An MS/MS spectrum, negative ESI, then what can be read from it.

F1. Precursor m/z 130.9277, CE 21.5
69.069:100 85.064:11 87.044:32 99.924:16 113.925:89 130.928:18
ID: Likely inorganic or metal-containing ion. (p = 0.80) The spectrum may be mixed. It comes off at 7.1 min.

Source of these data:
Organism: Solanum lycopersicum
Instrument: Thermo Q Exactive Plus Orbitrap
Run details: method: C30 reversed phase, negative mode; treatment: hypoxia (48 h waterlogging); extract: isopropanol/chloroform/methanol lipid extraction; material: roots; strain: Moneymaker; chromatography: Reversed phase; Thermo Accucore C30 (150 x 2.1mm,2.6um)
Title: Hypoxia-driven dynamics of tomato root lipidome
